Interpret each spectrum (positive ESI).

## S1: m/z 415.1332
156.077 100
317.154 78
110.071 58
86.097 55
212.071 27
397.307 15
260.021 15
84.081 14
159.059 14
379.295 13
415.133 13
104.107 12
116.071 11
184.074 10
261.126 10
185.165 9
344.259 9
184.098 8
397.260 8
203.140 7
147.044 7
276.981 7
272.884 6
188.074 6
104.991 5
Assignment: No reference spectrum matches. No formula scored well. Small ions: 156.077 C6H10N3O2+, 116.071 C5H10NO2+, 110.071 C5H8N3+, 104.107 C5H14NO+, 86.097 C5H12N+, 84.081 C5H10N+. Retention 2.2 min.

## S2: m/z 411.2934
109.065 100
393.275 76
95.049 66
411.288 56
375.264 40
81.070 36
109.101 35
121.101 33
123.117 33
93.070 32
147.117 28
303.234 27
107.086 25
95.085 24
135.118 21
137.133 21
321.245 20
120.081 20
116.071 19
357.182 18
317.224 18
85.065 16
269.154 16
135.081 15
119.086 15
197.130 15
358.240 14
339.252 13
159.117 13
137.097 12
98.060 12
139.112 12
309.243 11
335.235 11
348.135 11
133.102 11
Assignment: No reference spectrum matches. No formula scored well. Small ions: 159.117 C12H15+, 147.117 C11H15+, 139.112 C9H15O+, 137.133 C10H17+, 135.118 C10H15+, 135.081 C9H11O+, 133.102 C10H13+, 123.117 C9H15+, 121.101 C9H13+, 120.081 C8H10N+, 119.086 C9H11+, 116.071 C5H10NO2+, 109.101 C8H13+, 109.065 C7H9O+, 107.086 C8H11+, 98.060 C5H8NO+, 95.085 C7H11+, 95.049 C6H7O+, 93.070 C7H9+, 85.065 C5H9O+, 81.070 C6H9+. Retention 2.2 min.

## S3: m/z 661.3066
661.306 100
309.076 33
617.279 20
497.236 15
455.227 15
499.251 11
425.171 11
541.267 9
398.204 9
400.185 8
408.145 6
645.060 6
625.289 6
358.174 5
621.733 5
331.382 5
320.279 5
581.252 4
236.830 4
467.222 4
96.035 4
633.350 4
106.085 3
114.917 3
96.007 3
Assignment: Ion C30H46N4NaO11+, likely [M+Na]+ of C30H46N4O11; structure open. Likely class: Carboxylic acids and derivatives. Another ion of the same compound would help confirm this. Retention 2.2 min.
Assigned peaks: 96.007 C4H2NO2+; 358.174 C17H25N3NaO4+; 400.185 C19H27N3NaO5+; 467.222 C17H36N2NaO11+ loss of C13H10N2; 499.251 C23H40NaO10+ loss of C7H6N4O; 617.279 C28H42N4NaO10+ loss of C2H4O; 661.306 precursor

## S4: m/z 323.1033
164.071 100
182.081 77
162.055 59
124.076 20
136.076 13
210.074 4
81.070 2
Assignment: Possibly a dimer of the ion at 162.055. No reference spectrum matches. Formula candidates: C18H15N2O4+ (92% of fragment height). The first would be C18H14N2O4 as [M+H]+. If C18H15N2O4+: fragment formulas: 164.071 C9H10NO2+, 162.055 C9H8NO2+, 136.076 C8H10NO+. Retention 2.3 min.

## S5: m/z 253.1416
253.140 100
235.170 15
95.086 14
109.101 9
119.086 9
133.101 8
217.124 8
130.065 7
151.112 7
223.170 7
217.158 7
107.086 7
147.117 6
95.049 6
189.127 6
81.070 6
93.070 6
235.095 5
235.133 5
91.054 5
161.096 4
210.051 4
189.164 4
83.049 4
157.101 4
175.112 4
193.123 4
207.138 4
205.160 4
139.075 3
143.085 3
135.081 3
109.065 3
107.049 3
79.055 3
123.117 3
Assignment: Ion C12H22NaO4+, likely [M+Na]+ of C12H22O4; structure open. Another ion of the same compound would help confirm this. Retention 2.3 min.
Assigned peaks: 79.055 C6H7+ loss of C6H15NaO4; 81.070 C6H9+ loss of C6H13NaO4; 83.049 C5H7O+ loss of C7H15NaO3; 91.054 C7H7+ loss of C5H15NaO4; 93.070 C7H9+ loss of C5H13NaO4; 95.049 C6H7O+ loss of C6H15NaO3; 95.086 C7H11+ loss of C5H11NaO4; 107.049 C7H7O+ loss of C5H15NaO3; 107.086 C8H11+ loss of C4H11NaO4; 109.065 C7H9O+ loss of C5H13NaO3; 109.101 C8H13+ loss of C4H9NaO4; 119.086 C9H11+ loss of C3H11NaO4; 123.117 C9H15+ loss of C3H7NaO4; 133.101 C10H13+ loss of C2H9NaO4; 135.081 C9H11O+ loss of C3H11NaO3; 139.075 C8H11O2+ loss of C4H11NaO2; 143.085 C11H11+ loss of CH11NaO4; 147.117 C11H15+ loss of CH7NaO4; 151.112 C10H15O+ loss of C2H7NaO3; 157.101 C12H13+ loss of H9NaO4; 161.096 C11H13O+ loss of CH9NaO3; 175.112 C12H15O+ loss of H7NaO3; 193.123 C12H17O2+ loss of H5NaO2; 253.140 precursor

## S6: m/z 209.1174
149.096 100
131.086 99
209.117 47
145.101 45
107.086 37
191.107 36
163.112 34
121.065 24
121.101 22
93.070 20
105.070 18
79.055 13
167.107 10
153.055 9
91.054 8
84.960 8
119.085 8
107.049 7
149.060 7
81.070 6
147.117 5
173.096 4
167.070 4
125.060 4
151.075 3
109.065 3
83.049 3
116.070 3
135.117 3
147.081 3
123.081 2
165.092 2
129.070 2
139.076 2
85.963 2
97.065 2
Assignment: Tentatively 12-hydroxyjasmonic acid, O=C(O)CC1CCC(=O)C1CC=CCCO or a related isomer (C12H18O4, [M+H-H2O]+). Retention 2.4 min.
Possible structures for C12H18O4 [M+H-H2O]+ (probability): 12-hydroxyjasmonic acid, O=C(O)CC1CCC(=O)C1CC=CCCO (23%); 4'-hydroxyjasmonic acid, CC(O)C=CCC1C(=O)CCC1CC(=O)O (6%); something else (71%)
Assigned peaks: 79.055 C6H7+ loss of C6H10O3; 81.070 C6H9+ loss of C6H8O3; 91.054 C7H7+ loss of C5H10O3; 93.070 C7H9+ loss of C5H8O3; 105.070 C8H9+ loss of C4H8O3; 107.049 C7H7O+ loss of C5H10O2; 107.086 C8H11+ loss of C4H6O3; 119.085 C9H11+ loss of C3H6O3; 121.065 C8H9O+ loss of C4H8O2; 121.101 C9H13+ loss of C3H4O3; 131.086 C10H11+ loss of C2H6O3; 145.101 C11H13+ loss of CH2O2 + H2O; 147.117 C11H15+ loss of CH2O3; 149.060 C9H9O2+ loss of C3H8O; 149.096 C10H13O+ loss of C2H4O2; 153.055 C8H9O3+ loss of C4H8; 163.112 C11H15O+ loss of CH2O2; 167.070 C9H11O3+ loss of C3H6; 167.107 C10H15O2+ loss of C2H2O; 173.096 C12H13O+ loss of 2 H2O; 191.107 C12H15O2+ loss of H2O; 209.117 precursor

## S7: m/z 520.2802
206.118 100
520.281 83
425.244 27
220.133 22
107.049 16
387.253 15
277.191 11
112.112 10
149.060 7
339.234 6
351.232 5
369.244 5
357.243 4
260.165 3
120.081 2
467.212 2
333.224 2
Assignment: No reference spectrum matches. No formula scored well. Small ions: 112.112 C7H14N+, 107.049 C7H7O+. Retention 2.3 min.

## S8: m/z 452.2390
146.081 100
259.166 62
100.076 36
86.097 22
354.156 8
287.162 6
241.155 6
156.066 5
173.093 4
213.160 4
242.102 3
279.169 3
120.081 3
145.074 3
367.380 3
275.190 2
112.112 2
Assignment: Ion C22H34N3O7+, likely [M+H]+ of C22H33N3O7; structure open. Likely class: Carboxylic acids and derivatives. Retention 2.3 min.
Assigned peaks: 86.097 C5H12N+; 100.076 C5H10NO+; 146.081 C6H12NO3+; 156.066 C7H10NO3+; 173.093 C7H13N2O3+; 241.155 C12H21N2O3+; 259.166 C12H23N2O4+ loss of C10H11NO3; 354.156 C17H24NO7+ loss of C5H10N2

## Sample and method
Species: Mus musculus
MS platform: Q Exactive
Preparation in this study: Feces homogenized in 50% MeOH/water 1:10 w/v, dried, resuspended with sulfadimethoxine standard. Kinetex polar C18 UPLC, Q Exactive Orbitrap, positive ESI, data-dependent MS/MS.
Material: feces
Method: LC-MS/MS positive mode, Q Exactive, C18
Extract: 50% methanol in water
Data set: Sex differences in HCC mouse fecal
